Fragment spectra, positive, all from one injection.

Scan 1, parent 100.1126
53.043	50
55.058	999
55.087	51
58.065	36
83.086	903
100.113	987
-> Composition C6H14N+; not identified further. Retention 262 s.

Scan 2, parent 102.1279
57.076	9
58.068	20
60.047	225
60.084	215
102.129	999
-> Tentative composition C6H16N+. May be an in-source fragment. Retention 262 s.

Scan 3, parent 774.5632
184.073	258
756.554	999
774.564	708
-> Probably PC 34:2;O, C42H80NO9P, as [M+H]+. Retention 266 s.

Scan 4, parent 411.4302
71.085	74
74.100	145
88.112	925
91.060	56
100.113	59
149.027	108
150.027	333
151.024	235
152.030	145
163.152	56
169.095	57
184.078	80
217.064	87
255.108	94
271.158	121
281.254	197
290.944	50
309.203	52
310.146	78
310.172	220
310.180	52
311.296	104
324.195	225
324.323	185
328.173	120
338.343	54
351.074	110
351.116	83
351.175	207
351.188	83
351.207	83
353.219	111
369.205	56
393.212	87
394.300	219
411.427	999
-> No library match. No formula scored well. Low-mass fragments fit 88.112 C5H14N+, 71.085 C5H11+. Retention 268 s.

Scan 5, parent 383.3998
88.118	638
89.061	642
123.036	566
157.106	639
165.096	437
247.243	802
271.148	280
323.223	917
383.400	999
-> Tentative composition C24H51N2O+. This scan alone may not settle the call. Retention 272 s.

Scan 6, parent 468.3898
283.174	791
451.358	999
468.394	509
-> Composition C24H54NO7+; not identified further. This scan alone may not settle the call. Retention 273 s.

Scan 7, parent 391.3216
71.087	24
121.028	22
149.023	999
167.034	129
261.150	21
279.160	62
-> C25H43O3+; most likely C25H42O3 as [M+H]+. No structure assigned. Retention 274 s.

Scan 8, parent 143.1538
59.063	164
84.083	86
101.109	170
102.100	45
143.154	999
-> Tentative composition C8H19N2+. This scan alone may not settle the call. Retention 277 s.

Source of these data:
Method: QTOF positive mode
Run type: pooled QC
Title: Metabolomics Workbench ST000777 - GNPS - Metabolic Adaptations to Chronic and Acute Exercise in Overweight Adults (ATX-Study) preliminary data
Keywords: Metabolomics Workbench, ST000777, MS analysis
Repository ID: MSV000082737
